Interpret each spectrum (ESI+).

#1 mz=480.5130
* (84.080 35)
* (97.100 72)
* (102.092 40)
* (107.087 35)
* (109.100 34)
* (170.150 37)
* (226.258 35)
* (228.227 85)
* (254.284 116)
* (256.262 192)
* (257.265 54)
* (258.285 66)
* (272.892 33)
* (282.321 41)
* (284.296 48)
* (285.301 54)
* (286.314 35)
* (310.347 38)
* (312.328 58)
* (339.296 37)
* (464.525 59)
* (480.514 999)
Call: Tentative composition C32H66NO+. Retention time: 729 s.

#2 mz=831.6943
* (86.099 120)
* (86.113 124)
* (123.084 101)
* (159.117 106) (C12H15+)
* (181.134 112)
* (184.074 999)
* (185.081 180) (C9H13O4+)
* (225.047 110)
* (264.266 79)
* (268.008 118)
* (304.319 94)
* (311.140 113)
* (388.306 96)
* (444.336 77)
* (446.340 117)
* (524.376 118)
* (538.204 76)
* (631.505 77) (C36H72O6P+)
* (691.645 76) (C40H88N2O4P+)
* (769.647 76) (C46H90O6P+)
* (810.663 93)
* (813.677 82)
Call: Tentative composition C47H96N2O7P+. Retention time: 730 s.

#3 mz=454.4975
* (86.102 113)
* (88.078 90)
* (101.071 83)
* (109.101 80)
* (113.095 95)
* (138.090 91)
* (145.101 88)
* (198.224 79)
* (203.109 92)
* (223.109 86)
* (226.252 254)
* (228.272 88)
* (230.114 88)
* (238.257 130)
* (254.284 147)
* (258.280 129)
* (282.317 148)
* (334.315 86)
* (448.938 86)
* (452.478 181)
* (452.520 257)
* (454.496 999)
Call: Tentative composition C30H64NO+. A better scan would help confirm this. Retention time: 732 s.

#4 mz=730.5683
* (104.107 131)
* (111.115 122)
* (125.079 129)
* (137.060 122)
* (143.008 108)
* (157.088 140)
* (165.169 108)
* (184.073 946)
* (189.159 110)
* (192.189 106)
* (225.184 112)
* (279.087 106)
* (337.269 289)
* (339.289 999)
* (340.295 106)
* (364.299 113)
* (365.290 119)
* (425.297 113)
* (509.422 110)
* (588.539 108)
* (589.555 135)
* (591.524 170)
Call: Small ions: 104.107 C5H14NO+. Retention time: 733 s.

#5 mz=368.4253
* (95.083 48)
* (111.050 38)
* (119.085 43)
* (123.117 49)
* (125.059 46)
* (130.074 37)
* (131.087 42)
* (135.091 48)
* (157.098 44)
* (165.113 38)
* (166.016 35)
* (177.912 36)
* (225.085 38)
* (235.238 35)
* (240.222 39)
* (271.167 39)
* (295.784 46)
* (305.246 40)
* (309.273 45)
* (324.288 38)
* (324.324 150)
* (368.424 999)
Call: Tentative composition C25H54N+. Retention time: 740 s.

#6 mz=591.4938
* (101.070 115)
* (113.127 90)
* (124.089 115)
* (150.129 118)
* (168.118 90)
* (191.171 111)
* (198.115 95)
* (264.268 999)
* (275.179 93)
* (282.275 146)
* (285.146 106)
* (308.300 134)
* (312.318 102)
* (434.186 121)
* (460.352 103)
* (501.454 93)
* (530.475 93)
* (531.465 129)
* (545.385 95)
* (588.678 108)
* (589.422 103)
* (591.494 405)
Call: Ranked ion formulas (unconfirmed): C32H67N2O7+, score 0.08. Small ions: 101.070 C4H9N2O+. Retention time: 749 s.

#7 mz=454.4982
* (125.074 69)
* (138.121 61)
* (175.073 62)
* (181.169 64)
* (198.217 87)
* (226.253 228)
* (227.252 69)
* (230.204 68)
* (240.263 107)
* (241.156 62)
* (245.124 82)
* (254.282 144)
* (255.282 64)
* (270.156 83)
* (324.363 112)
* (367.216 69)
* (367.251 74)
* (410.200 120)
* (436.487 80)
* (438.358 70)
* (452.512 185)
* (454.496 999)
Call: Tentative composition C30H64NO+. Retention time: 762 s.

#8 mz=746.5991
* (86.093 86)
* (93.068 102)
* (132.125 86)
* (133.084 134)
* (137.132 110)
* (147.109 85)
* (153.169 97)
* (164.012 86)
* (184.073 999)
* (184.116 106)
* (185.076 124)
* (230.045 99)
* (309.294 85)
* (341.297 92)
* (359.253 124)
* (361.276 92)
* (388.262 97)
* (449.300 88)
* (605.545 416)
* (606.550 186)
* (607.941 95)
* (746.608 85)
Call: Small ions: 137.132 C10H17+. Retention time: 764 s.

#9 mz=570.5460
* (109.096 88)
* (133.084 112)
* (173.132 102) (C13H17+)
* (191.102 97)
* (193.194 88) (C14H25+)
* (195.085 88)
* (254.286 105)
* (256.265 94) (C16H34NO+)
* (283.260 175)
* (284.104 97)
* (311.294 999) (C20H39O2+)
* (311.354 112)
* (312.301 237)
* (323.251 110)
* (427.436 100)
* (458.993 89)
* (459.466 97)
* (486.298 96)
* (493.514 105)
* (513.464 102)
* (523.535 104)
* (568.580 285)
Call: Tentative composition C35H72NO4+. A better scan would help confirm this. (p = 0.72). Retention time: 767 s.

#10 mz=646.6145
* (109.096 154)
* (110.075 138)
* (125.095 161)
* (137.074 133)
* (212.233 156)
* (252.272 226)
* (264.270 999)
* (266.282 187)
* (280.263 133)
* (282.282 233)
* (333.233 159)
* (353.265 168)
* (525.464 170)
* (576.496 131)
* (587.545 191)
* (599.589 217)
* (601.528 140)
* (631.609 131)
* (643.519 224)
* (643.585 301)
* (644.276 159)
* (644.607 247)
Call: Tentative composition C42H80NO3+. Retention time: 785 s.

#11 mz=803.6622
* (81.031 38)
* (125.004 47)
* (183.214 33)
* (184.073 999)
* (185.075 141)
* (186.088 35)
* (252.268 41) (C17H34N+)
* (264.269 120) (C18H34N+)
* (265.271 48)
* (341.315 37)
* (381.683 32)
* (447.343 31)
* (469.262 32)
* (522.602 47)
* (523.370 31)
* (602.579 40)
* (603.586 32)
* (620.599 60) (C40H78NO3+)
* (661.604 105)
* (760.580 33)
* (801.703 43)
* (803.657 59) (C45H92N2O7P+ precursor)
Call: A weak lead: SM 40:1;O3, C45H91N2O7P, [M+H]+. (p = 0.50). Retention time: 796 s.

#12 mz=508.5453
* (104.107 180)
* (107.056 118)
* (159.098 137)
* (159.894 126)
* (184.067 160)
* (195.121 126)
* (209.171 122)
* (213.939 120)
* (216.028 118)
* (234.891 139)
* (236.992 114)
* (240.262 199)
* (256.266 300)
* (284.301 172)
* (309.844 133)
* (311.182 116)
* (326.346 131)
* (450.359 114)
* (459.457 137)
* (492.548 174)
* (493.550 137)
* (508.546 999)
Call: Tentative composition C34H70NO+. Some main peaks are unassigned, so the spectrum may be mixed. Retention time: 796 s.

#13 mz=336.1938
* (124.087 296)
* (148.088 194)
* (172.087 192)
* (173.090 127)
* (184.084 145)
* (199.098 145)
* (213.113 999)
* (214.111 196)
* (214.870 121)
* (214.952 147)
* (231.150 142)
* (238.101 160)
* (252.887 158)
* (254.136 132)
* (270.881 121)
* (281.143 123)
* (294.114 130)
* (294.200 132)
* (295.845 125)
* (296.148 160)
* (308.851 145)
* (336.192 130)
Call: Tentative composition C18H22N7+. A better scan would help confirm this. Some main peaks are unassigned, so the spectrum may be mixed. Retention time: 799 s.

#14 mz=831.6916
* (144.960 80)
* (184.073 999)
* (185.073 137)
* (186.073 66)
* (205.086 64) (C12H13O3+)
* (264.266 74)
* (266.195 92)
* (266.273 71)
* (289.929 77)
* (434.380 66) (C31H48N+)
* (471.289 67)
* (477.214 72)
* (494.684 71)
* (601.899 100)
* (609.295 66)
* (622.694 75)
* (628.955 79)
* (722.583 72)
* (723.364 73)
* (761.716 77)
* (785.517 69)
* (831.690 103) (C47H96N2O7P+ precursor)
Call: Tentative composition C47H96N2O7P+. A better scan would help confirm this. (p = 0.72). Retention time: 808 s.

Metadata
Organism listed for the study: Pseudomonas aeruginosa group
Mass spectrometer: maXis
Sample: setting: pH 8; material: sputum culture in artificial CF medium; health: cystic fibrosis
Dataset: WinCF pH Experiments
